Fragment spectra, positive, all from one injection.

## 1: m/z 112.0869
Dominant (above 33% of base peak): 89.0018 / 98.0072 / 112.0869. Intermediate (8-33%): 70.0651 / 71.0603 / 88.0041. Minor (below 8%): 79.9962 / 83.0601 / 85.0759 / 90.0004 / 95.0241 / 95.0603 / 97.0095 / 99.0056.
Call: Likely formula C5H9N3 ([M+H]+, ion C5H10N3+). Some main peaks are unassigned, so the spectrum may be mixed. tR 62 s.

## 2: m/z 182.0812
Dominant (above 33% of base peak): 119.0491 [C8H7O+] / 123.0440 [C7H7O2+] / 136.0756 [C8H10NO+] / 165.0541 [C9H9O3+]. Intermediate (8-33%): 91.0542 [C7H7+] / 95.0492 [C6H7O+] / 96.9718 / 112.9669 / 113.9635 / 147.0440 [C9H7O2+] / 154.0724 / 158.9719. Minor (below 8%): 55.9455 / 99.9350 / 117.9459 / 139.0612 / 150.0549 [C8H8NO2+] / 165.0408.
Call: [M+H]+ of C9H11NO3; best candidate, uncertain: Tyrosine, NC(Cc1ccc(O)cc1)C(=O)O. A better scan would help confirm this. tR 67 s.
Structure candidates, most likely first: Tyrosine, NC(Cc1ccc(O)cc1)C(=O)O as [M+H]+ 0.51 | 3-Hydroxyphenylalanine, NC(Cc1cccc(O)c1)C(=O)O as [M+H]+ 0.03 | 3-(7-oxabicyclo[4.1.0]hepta-2,4-dien-3-yl)prop-2-enoic acid, O=C(O)C=CC1=CC2OC2C=C1 as [M+NH4]+ 0.03 | something else 0.43

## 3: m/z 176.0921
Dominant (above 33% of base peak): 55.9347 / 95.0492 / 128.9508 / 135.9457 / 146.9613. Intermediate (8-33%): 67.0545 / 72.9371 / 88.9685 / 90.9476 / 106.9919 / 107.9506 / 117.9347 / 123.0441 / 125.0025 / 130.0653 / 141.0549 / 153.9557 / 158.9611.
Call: Tentative composition C7H14NO4+. Some main peaks are unassigned, so the spectrum may be mixed. tR 94 s.

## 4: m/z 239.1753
Dominant (above 33% of base peak): 123.1167 [C9H15+] / 166.0863 [C9H12NO2+] / 239.1751 [precursor]. Intermediate (8-33%): 81.0699 [C6H9+]. Minor (below 8%): 57.0701 [C4H9+] / 89.0597 / 105.0327 / 130.9837.
Call: [M+H]+ of C13H22N2O2; best candidate, uncertain: 1-(2,2,6,6-tetramethylpiperidin-4-yl)pyrrolidine-2,5-dione, CC1(C)CC(N2C(=O)CCC2=O)CC(C)(C)N1. tR 148 s.
Structure candidates for C13H22N2O2 [M+H]+, most likely first: 1-(2,2,6,6-tetramethylpiperidin-4-yl)pyrrolidine-2,5-dione, CC1(C)CC(N2C(=O)CCC2=O)CC(C)(C)N1 0.52 | something else 0.48

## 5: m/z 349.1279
Dominant (above 33% of base peak): 149.0595 [C9H9O2+]. Intermediate (8-33%): 121.0648 [C8H9O+] / 123.0440 [C7H7O2+] / 177.0542 [C10H9O3+] / 195.0641 / 269.0804 [C16H13O4+] / 295.0975 [C18H15O4+] / 313.1046. Minor (below 8%): 79.0540 / 81.0696 / 91.0544 / 137.0595 / 147.0434 / 175.1647 / 178.9039 / 225.0893 / 271.0962 [C16H15O4+] / 283.0947.
Call: Likely formula C18H20O7 ([M+H]+, ion C18H21O7+). tR 148 s.

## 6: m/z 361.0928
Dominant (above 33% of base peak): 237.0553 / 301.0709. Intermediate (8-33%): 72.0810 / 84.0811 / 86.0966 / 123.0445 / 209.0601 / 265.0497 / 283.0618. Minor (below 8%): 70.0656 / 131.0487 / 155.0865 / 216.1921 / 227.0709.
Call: Neutral losses: C2H4O2 to 301.0709. By mass alone: 155.0865 C12H11+, 123.0445 C7H7O2+, 86.0966 C5H12N+, 84.0811 C5H10N+, 72.0810 C4H10N+. Often a marker: 86.0966 (leucine or isoleucine immonium); isomers are possible. No formula scored well. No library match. tR 186 s.

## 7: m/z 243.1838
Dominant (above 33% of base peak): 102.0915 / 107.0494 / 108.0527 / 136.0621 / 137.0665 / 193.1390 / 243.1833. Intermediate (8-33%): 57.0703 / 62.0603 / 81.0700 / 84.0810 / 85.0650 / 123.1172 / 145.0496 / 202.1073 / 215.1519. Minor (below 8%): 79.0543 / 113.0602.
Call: By mass alone: 123.1172 C9H15+, 84.0810 C5H10N+, 81.0700 C6H9+, 79.0543 C6H7+, 62.0603 C2H8NO+, 57.0703 C4H9+. No formula scored well. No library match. tR 193 s.

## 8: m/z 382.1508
Dominant (above 33% of base peak): 147.0443 [C9H7O2+] / 311.0919 [C18H15O5+] / 317.1028 [C17H17O6+] / 329.1025 [C18H17O6+]. Intermediate (8-33%): 123.0444 [C7H7O2+] / 145.0649 [C10H9O+] / 149.0599 [C9H9O2+] / 157.0648 [C11H9O+] / 173.0599 [C11H9O2+] / 185.0602 [C12H9O2+] / 219.0641 / 223.0749 [C15H11O2+] / 265.0864 [C17H13O3+] / 269.0809 [C16H13O4+] / 281.0807 [C17H13O4+] / 283.0956 / 293.0807 [C18H13O4+] / 299.0918 [C17H15O5+].
Call: Tentative composition C18H24NO8+. tR 193 s.

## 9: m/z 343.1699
Dominant (above 33% of base peak): 84.0810 [C5H10N+] / 107.0495 [C7H7O+] / 130.0867 [C6H12NO2+] / 237.1273 [C9H21N2O3S+] / 343.1690 [precursor]. Intermediate (8-33%): 70.0652 [C4H8N+] / 73.0107 [C3H5S+] / 219.1163 [C9H19N2O2S+]. Minor (below 8%): 67.0380 / 79.0542 [C6H7+] / 86.0962 [C5H12N+] / 108.0480 [C3H10NOS+] / 116.0704 [C5H10NO2+] / 147.0445 / 173.0492 / 185.1285 [C9H17N2O2+].
Call: Likely formula C16H26N2O4S ([M+H]+, ion C16H27N2O4S+). tR 198 s.

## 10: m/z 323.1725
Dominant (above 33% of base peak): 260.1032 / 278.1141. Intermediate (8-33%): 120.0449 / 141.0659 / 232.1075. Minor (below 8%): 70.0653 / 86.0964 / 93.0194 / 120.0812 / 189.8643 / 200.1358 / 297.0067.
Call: Neutral losses: C2H7N to 278.1141. Candidate ion formulas, none certain: C15H23N4O4+ (76% of fragment height). Top candidate: [M+H]+ of C15H22N4O4. Under C15H23N4O4+: peaks explained: 278.1141 C13H16N3O4+, 260.1032 C13H14N3O3+, 141.0659 C6H9N2O2+, 120.0812 C8H10N+, 120.0449 C7H6NO+, 86.0964 C5H12N+, 70.0653 C4H8N+. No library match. tR 200 s.

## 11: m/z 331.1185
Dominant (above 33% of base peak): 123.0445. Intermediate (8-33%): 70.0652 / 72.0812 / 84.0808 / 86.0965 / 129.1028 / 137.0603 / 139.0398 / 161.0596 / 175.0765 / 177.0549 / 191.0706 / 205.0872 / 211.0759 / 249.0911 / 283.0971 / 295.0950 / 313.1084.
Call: Neutral losses: H2O to 313.1084. By mass alone: 139.0398 C7H7O3+, 137.0603 C8H9O2+, 129.1028 C6H13N2O+, 123.0445 C7H7O2+, 86.0965 C5H12N+, 84.0808 C5H10N+, 72.0812 C4H10N+, 70.0652 C4H8N+. Often a marker: 84.0808 (lysine or pipecolate immonium), 70.0652 (proline immonium); isomers are possible. Candidate ion formulas, none certain: C10H25N2O6P2+ (91% of fragment height). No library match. tR 207 s.

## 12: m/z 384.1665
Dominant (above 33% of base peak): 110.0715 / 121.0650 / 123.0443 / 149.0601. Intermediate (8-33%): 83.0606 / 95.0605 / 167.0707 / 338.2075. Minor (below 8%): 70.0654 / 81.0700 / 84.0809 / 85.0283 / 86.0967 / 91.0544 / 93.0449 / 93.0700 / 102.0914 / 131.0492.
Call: By mass alone: 123.0443 C7H7O2+, 121.0650 C8H9O+, 110.0715 C5H8N3+, 102.0914 C5H12NO+, 95.0605 C5H7N2+, 93.0700 C7H9+, 91.0544 C7H7+, 84.0809 C5H10N+, 83.0606 C4H7N2+. Often a marker: 110.0715 (histidine immonium); isomers are possible. No formula scored well. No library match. tR 210 s.

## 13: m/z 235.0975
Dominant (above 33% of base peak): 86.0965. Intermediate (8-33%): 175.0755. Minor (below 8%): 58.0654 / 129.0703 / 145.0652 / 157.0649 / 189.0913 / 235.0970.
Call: Neutral losses: C2H4O2 to 175.0755. By mass alone: 129.0703 C10H9+, 86.0965 C5H12N+. Often a marker: 86.0965 (leucine or isoleucine immonium); isomers are possible. No formula scored well. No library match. tR 210 s.

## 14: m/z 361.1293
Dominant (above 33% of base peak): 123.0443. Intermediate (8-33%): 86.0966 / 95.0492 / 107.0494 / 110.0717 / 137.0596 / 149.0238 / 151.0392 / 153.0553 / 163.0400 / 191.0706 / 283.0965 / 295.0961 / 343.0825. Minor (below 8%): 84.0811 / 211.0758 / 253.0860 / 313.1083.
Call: By mass alone: 153.0553 C8H9O3+, 123.0443 C7H7O2+, 110.0717 C5H8N3+, 107.0494 C7H7O+, 95.0492 C6H7O+, 86.0966 C5H12N+, 84.0811 C5H10N+. No formula scored well. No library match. tR 211 s.

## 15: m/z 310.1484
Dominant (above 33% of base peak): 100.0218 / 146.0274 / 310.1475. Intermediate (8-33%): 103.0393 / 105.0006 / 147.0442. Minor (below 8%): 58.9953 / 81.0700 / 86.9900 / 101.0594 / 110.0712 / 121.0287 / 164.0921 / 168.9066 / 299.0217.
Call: Candidate ion formulas, none certain: C16H24NO3S+ (83% of fragment height). Top candidate: [M+H]+ of C16H23NO3S. Under C16H24NO3S+: fragment formulas: 147.0442 C9H7O2+, 146.0274 C5H8NO2S+, 121.0287 C7H5O2+, 105.0006 C3H5O2S+, 103.0393 C4H7O3+, 100.0218 C4H6NS+, 86.9900 C3H3OS+, 81.0700 C6H9+, 58.9953 C2H3S+. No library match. tR 216 s.

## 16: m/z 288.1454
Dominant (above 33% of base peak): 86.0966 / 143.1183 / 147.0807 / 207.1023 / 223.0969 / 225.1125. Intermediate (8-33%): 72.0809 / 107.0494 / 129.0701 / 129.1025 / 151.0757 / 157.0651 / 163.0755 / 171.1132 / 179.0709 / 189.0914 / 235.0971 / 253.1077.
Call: Neutral losses: H2O + NH3 to 253.1077. By mass alone: 171.1132 C8H15N2O2+, 143.1183 C7H15N2O+, 129.1025 C6H13N2O+, 107.0494 C7H7O+, 86.0966 C5H12N+, 72.0809 C4H10N+. Often a marker: 86.0966 (leucine or isoleucine immonium); isomers are possible. No formula scored well. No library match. tR 220 s.

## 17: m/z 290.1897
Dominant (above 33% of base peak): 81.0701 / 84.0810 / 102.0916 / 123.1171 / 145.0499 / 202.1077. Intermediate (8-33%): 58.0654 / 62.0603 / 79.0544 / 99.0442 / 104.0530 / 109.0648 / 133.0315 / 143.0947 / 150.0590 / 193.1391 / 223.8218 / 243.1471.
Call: By mass alone: 123.1171 C9H15+, 102.0916 C5H12NO+, 99.0442 C5H7O2+, 84.0810 C5H10N+, 81.0701 C6H9+, 79.0544 C6H7+, 62.0603 C2H8NO+, 58.0654 C3H8N+. Often a marker: 84.0810 (lysine or pipecolate immonium); isomers are possible. No formula scored well. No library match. tR 220 s.

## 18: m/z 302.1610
Dominant (above 33% of base peak): 86.0966 [C5H12N+] / 157.1340 / 185.1286. Intermediate (8-33%): 107.0495 [C7H7O+] / 179.0713 / 221.0821 [C12H13O4+] / 249.0763. Minor (below 8%): 72.0808 [C4H10N+] / 100.9227 / 282.8418.
Call: Tentative composition C14H24NO6+. Another ion of the same compound would help confirm this. tR 222 s.

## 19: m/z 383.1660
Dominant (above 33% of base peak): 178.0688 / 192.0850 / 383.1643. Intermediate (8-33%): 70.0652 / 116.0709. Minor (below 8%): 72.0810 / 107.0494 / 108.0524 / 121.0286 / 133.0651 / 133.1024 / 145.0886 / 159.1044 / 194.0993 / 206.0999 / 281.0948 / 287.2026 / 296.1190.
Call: Possibly a dimer of the ion at 192.0850. By mass alone: 116.0709 C5H10NO2+, 107.0494 C7H7O+, 72.0810 C4H10N+, 70.0652 C4H8N+. Often a marker: 70.0652 (proline immonium); isomers are possible. No formula scored well. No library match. tR 225 s.

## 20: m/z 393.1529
Dominant (above 33% of base peak): 216.0884 [C10H10N5O+] / 240.0885 [C12H10N5O+] / 300.1100 [C14H14N5O3+]. Intermediate (8-33%): 70.0654 [C4H8N+] / 84.0810 [C5H10N+] / 86.0966 [C5H12N+] / 116.0708 [C5H10NO2+] / 204.0882 [C9H10N5O+] / 230.1036 / 393.1530 [precursor]. Minor (below 8%): 72.0809 [C4H10N+] / 84.0446 [C4H6NO+] / 157.0762 [C10H9N2+] / 218.1047 [C10H12N5O+] / 225.0650 / 226.1556 / 246.0986 / 268.0822 [C12H14NO6+].
Call: [M+H]+ of C16H20N6O6; best candidate, uncertain: COC(=O)NC(C(=O)OC)C(O)Cc1c(C)nc2n(C)c3nc[nH]c3c(=O)n12. Class: Carboxylic acids and derivatives. tR 225 s.
Structure candidates for C16H20N6O6 [M+H]+, most likely first: COC(=O)NC(C(=O)OC)C(O)Cc1c(C)nc2n(C)c3nc[nH]c3c(=O)n12 0.66 | something else 0.34

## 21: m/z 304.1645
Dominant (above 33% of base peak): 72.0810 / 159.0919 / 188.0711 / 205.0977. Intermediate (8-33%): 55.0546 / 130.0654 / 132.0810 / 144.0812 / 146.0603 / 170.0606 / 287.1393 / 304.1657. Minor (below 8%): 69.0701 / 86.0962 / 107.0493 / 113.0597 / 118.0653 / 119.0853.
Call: By mass alone: 159.0919 C10H11N2+, 144.0812 C10H10N+, 132.0810 C9H10N+, 130.0654 C9H8N+, 113.0597 C6H9O2+, 107.0493 C7H7O+, 72.0810 C4H10N+, 55.0546 C4H7+. Often a marker: 159.0919 (tryptophan immonium); isomers are possible. Candidate ion formulas, none certain: C14H23N3NaO3+ (92% of fragment height). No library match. tR 228 s.

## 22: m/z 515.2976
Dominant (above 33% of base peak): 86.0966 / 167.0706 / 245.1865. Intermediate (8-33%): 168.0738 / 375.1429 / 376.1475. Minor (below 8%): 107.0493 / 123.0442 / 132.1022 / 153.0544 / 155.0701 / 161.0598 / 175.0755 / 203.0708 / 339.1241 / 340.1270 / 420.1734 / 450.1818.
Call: By mass alone: 123.0442 C7H7O2+, 107.0493 C7H7O+, 86.0966 C5H12N+. Often a marker: 86.0966 (leucine or isoleucine immonium); isomers are possible. Candidate ion formulas, none certain: C25H43N2O9+ (85% of fragment height). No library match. tR 235 s.

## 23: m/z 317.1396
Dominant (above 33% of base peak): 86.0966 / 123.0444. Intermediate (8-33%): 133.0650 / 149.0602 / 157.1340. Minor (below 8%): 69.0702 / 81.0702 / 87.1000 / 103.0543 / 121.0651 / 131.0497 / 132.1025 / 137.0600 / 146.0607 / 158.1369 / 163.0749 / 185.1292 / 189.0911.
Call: By mass alone: 157.1340 C8H17N2O+, 123.0444 C7H7O2+, 86.0966 C5H12N+. Often a marker: 86.0966 (leucine or isoleucine immonium); isomers are possible. No formula scored well. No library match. tR 246 s.

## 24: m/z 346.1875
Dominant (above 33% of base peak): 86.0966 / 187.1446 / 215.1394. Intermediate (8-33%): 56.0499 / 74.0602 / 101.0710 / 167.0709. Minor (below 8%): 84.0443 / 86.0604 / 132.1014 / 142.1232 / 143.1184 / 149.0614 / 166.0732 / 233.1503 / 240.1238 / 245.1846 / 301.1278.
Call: By mass alone: 167.0709 C9H11O3+, 143.1184 C7H15N2O+, 142.1232 C8H16NO+, 101.0710 C4H9N2O+, 86.0966 C5H12N+, 84.0443 C4H6NO+, 74.0602 C3H8NO+, 56.0499 C3H6N+. Often a marker: 86.0966 (leucine or isoleucine immonium); isomers are possible. No formula scored well. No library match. tR 249 s.

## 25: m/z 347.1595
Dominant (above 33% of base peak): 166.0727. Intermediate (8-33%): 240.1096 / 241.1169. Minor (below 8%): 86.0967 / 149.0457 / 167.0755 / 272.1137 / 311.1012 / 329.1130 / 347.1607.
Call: Tentative composition C18H23N2O5+. A better scan would help confirm this. tR 253 s.

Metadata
Organism: Mus musculus
Acquired on: Q Exactive
Data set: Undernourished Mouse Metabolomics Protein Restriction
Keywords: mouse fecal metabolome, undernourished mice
